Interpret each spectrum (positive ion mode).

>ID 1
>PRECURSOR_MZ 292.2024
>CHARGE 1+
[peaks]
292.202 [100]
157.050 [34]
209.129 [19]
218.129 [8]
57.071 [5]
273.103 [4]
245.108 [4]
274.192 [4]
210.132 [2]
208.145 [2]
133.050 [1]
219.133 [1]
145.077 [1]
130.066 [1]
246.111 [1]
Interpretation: Likely formula C16H25N3O2 ([M+H]+, ion C16H26N3O2+). RT = 509 s

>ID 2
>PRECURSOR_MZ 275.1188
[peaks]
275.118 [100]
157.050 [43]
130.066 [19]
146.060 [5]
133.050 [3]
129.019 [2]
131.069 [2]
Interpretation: By mass alone: 130.066 C9H8N+. Possible markers: 130.066 (indole methylene). RT = 528 s

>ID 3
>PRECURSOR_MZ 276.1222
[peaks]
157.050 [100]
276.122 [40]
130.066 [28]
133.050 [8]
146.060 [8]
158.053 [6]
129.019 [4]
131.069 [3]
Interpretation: Tentative composition C13H19NNaO4+. Estimated probability 0.63. RT = 528 s.
Peak assignments: 129.019 = C5H5O4+; 130.066 = C9H8N+; 133.050 = C5H9O4+; 146.060 = C9H8NO+; 276.122 = C13H19NNaO4+ (precursor)

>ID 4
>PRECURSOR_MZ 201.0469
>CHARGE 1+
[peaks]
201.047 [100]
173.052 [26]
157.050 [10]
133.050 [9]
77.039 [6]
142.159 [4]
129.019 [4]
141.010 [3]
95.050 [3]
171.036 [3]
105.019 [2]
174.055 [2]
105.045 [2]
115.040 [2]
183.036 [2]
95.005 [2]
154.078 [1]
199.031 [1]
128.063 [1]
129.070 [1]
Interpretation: Tentative composition C12H10OP+. This scan alone may not settle the call. RT = 540 s

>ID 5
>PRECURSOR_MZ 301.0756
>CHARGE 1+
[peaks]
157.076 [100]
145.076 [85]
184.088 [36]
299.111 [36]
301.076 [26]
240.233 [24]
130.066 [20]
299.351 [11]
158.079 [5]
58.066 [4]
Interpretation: Tentative composition C18H15NaOP+. Another ion of the same compound would help confirm this. RT = 550 s

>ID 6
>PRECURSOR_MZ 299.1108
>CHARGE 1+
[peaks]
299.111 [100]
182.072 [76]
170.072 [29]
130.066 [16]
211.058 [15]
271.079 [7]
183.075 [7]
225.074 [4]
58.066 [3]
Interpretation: Ion formula C12H20NaO7+; adduct and structure open. RT = 517 s

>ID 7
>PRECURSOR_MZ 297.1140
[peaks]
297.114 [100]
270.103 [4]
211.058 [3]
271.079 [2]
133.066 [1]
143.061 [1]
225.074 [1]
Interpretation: Neutral losses: HCN to 270.103. By mass alone: 143.061 C9H7N2+. RT = 534 s

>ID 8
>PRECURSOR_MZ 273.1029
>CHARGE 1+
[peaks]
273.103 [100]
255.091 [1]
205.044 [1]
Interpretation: Ion formula C18H13N2O+; adduct and structure open. This scan alone may not settle the call. RT = 547 s

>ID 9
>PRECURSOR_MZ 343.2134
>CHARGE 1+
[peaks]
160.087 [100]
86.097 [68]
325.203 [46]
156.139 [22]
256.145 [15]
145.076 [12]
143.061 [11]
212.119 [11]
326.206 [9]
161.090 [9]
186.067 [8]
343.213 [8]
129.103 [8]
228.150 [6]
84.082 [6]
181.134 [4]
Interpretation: Neutral losses: H2O to 325.203. By mass alone: 160.087 C9H10N3+, 156.139 C9H18NO+, 145.076 C9H9N2+, 143.061 C9H7N2+, 129.103 C6H13N2O+. RT = 511 s

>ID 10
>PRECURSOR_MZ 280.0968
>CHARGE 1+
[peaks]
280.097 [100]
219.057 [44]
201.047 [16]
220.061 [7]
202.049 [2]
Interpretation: Tentative composition C18H16OP+. The selected precursor is its M+1 isotope peak. RT = 537 s

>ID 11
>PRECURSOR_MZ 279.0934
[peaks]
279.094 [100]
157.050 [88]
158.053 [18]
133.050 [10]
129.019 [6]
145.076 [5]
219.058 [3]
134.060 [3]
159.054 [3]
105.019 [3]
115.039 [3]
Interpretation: Tentative composition C18H16OP+. Much of the strong signal is not assigned to this ion. RT = 507 s

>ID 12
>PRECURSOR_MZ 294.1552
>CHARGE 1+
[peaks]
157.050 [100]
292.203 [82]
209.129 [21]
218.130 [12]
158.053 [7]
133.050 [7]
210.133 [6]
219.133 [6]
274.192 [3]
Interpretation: [M+NH4]+ of C12H20O7, probably Triethyl citrate, CCOC(=O)CC(O)(CC(=O)OCC)C(=O)OCC. RT = 507 s

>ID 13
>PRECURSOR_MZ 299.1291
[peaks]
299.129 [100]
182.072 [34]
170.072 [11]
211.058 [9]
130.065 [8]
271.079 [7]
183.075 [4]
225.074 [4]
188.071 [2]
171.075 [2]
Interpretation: Tentative composition C19H15N4+. Estimated probability 0.58. RT = 518 s.
Peak assignments: 130.065 = C9H8N+; 170.072 = C10H8N3+; 182.072 = C11H8N3+; 299.129 = C19H15N4+ (precursor)

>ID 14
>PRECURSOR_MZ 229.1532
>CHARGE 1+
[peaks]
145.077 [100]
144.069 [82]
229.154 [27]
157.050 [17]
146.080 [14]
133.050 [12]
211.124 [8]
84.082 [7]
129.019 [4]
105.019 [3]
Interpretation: Likely formula C14H17N3 ([M+H]+, ion C14H18N3+). The selected precursor is its M+1 isotope peak. Estimated probability 0.76. RT = 547 s

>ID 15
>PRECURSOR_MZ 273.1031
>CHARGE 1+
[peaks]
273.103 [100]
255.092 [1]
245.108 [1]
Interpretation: Likely formula C18H12N2O ([M+H]+, ion C18H13N2O+). Estimated probability 0.87. RT = 516 s.
Chance of each structure for C18H12N2O [M+H]+: 5,7-dihydroindolo[2,3-b]carbazol-6-ol, Oc1c2[nH]c3ccccc3c2cc2c1[nH]c1ccccc12, p=0.24; 11,12-dihydroindolo[2,3-a]carbazol-5-ol, Oc1cc2c3ccccc3[nH]c2c2[nH]c3ccccc3c12, p=0.22; O=C1C2=C3Nc4ccccc4C3C=CN2c2ccccc21, p=0.14; 3-(quinolin-8-ylmethylidene)-1H-indol-2-one, O=C1Nc2ccccc2C1=Cc1cccc2cccnc12, p=0.05; other, p=0.35
Peak assignments: 245.108 = C17H13N2+; 255.092 = C18H11N2+; 273.103 = C18H13N2O+ (precursor)

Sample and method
Sample origin: Homo sapiens
MS platform: Q Exactive
Treatment: Acetate
Time: 1 h
Material: cultured cells
Dataset: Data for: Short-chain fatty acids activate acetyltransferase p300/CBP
